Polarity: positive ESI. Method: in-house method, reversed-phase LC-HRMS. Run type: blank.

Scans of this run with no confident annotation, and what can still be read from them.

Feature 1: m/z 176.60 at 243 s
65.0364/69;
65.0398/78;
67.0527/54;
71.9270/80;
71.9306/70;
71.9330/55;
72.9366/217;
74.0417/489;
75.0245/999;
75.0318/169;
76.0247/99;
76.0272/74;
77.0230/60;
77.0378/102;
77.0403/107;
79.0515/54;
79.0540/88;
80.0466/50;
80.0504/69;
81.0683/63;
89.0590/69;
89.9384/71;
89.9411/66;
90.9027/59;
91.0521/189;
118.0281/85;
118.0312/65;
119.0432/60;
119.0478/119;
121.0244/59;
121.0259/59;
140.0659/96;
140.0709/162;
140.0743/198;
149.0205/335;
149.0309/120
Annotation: Not annotated.

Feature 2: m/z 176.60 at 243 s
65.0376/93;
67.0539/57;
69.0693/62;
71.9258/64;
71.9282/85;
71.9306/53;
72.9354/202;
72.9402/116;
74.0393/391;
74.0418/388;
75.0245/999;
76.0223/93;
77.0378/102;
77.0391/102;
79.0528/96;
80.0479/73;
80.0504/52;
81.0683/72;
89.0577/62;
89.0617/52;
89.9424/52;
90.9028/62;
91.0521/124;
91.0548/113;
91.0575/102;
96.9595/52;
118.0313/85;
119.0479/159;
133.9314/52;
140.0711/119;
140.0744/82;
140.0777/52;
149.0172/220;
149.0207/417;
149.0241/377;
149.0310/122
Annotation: Not annotated.

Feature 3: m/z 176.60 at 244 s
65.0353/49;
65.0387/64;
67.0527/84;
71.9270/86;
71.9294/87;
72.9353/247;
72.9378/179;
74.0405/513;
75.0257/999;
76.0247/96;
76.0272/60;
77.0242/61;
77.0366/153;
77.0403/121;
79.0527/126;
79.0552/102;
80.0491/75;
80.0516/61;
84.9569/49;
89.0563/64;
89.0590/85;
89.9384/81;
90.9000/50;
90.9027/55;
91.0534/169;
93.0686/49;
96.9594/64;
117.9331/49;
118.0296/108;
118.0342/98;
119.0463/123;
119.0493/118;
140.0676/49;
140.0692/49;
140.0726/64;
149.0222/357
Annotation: No confident match or formula.

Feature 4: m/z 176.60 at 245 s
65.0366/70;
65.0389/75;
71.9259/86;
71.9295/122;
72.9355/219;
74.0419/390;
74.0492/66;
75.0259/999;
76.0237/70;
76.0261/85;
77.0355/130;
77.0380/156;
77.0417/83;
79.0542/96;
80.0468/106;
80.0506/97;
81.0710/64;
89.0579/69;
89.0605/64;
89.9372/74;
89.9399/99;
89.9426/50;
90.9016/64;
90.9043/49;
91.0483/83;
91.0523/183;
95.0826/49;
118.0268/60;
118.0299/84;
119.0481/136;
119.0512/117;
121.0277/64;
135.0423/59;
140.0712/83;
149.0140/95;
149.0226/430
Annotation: No annotation.

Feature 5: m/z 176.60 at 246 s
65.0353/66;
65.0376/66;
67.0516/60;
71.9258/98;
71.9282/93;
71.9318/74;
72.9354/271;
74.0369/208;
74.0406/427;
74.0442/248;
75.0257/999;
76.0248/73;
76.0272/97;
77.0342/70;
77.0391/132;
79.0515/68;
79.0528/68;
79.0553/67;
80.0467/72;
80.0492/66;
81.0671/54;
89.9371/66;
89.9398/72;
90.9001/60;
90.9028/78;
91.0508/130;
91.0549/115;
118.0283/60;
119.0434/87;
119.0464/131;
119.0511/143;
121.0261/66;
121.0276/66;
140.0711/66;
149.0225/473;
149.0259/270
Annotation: No annotation.

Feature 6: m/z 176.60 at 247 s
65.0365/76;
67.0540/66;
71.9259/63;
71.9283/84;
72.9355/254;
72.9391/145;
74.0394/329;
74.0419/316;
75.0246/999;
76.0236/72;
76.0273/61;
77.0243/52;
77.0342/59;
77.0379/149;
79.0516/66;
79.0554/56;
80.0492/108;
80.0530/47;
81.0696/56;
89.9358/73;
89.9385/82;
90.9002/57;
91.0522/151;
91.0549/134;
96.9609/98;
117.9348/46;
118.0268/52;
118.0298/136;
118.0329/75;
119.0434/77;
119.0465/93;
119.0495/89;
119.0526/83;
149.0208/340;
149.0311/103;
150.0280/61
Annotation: No confident match or formula.

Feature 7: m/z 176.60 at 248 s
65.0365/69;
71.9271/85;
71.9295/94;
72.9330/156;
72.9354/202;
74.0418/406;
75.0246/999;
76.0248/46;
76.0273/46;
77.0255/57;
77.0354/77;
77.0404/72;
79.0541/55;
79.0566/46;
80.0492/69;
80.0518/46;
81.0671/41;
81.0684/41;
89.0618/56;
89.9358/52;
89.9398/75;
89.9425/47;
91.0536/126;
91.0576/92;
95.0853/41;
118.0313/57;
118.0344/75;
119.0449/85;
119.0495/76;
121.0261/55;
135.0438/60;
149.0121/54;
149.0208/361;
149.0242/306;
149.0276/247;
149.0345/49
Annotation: No annotation.

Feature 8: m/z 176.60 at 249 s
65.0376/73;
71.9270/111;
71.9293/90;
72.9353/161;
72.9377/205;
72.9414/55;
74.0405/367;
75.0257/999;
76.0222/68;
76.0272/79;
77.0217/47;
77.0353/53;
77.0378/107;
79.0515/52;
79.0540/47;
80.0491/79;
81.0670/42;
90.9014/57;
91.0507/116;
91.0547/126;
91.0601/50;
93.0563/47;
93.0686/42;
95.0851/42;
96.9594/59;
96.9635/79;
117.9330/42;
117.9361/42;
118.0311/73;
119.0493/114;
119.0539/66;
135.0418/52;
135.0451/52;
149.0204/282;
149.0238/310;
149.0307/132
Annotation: No confident match or formula.

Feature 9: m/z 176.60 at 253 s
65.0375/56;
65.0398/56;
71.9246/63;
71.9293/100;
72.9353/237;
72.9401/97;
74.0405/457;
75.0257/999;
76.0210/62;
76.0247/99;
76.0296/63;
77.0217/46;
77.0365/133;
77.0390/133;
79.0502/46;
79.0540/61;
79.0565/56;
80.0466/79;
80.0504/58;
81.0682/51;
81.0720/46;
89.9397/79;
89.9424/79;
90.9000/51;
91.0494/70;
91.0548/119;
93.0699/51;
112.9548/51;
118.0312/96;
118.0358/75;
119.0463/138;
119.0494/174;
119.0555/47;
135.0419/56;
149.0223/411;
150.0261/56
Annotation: Unassigned.

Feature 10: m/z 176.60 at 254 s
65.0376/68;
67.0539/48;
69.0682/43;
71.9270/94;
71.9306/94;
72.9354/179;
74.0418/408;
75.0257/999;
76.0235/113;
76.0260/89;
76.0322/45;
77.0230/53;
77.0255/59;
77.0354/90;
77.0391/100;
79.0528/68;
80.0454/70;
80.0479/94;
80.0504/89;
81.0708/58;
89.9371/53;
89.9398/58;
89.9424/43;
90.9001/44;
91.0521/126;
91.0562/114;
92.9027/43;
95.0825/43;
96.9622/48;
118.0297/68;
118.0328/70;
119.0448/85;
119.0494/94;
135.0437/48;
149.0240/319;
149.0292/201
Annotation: Unknown.

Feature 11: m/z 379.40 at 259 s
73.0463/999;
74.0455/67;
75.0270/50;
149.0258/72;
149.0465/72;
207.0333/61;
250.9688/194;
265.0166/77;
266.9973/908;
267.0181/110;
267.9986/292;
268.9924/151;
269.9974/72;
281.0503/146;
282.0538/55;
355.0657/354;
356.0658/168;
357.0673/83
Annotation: Likely siloxane background ion. This scan alone may not settle the call.

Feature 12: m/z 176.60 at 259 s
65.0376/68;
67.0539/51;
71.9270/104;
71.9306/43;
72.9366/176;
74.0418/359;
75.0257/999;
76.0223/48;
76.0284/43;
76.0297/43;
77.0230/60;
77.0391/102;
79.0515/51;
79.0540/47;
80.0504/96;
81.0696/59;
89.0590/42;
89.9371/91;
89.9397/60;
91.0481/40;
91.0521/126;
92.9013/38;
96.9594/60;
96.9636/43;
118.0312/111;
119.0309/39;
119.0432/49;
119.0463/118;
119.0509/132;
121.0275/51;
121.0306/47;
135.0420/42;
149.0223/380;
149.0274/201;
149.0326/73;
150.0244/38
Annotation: No annotation.

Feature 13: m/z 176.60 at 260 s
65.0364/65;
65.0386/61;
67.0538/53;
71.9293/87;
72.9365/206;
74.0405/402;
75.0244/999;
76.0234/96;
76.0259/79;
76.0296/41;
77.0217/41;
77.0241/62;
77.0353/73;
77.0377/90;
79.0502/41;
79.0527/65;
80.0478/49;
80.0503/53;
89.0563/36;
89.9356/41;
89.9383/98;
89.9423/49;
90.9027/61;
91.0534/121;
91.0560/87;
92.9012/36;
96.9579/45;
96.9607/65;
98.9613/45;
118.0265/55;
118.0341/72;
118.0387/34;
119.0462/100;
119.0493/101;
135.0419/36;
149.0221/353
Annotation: Not annotated.

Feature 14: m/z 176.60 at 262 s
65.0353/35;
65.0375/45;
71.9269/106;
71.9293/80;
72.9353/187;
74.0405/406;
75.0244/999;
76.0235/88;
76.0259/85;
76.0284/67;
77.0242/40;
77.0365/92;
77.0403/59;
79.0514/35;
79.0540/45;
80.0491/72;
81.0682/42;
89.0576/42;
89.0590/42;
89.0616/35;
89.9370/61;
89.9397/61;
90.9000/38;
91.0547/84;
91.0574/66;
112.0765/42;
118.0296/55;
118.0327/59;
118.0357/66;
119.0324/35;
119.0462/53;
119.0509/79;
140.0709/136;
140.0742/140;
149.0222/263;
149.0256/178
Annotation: Unassigned.

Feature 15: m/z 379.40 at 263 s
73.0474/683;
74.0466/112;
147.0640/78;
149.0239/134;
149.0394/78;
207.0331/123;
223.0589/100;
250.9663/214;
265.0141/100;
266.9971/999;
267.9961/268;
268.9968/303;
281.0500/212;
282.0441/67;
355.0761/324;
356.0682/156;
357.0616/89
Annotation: Likely siloxane background ion. This scan alone may not settle the call.

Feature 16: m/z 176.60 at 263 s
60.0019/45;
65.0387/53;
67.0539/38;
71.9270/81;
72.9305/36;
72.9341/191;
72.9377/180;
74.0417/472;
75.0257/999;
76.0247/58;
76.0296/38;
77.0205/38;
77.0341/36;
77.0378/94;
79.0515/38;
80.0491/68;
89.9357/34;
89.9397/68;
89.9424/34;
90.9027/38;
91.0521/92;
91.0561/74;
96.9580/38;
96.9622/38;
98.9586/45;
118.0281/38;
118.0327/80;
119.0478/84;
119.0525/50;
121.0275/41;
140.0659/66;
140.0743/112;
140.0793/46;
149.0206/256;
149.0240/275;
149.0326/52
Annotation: No annotation.
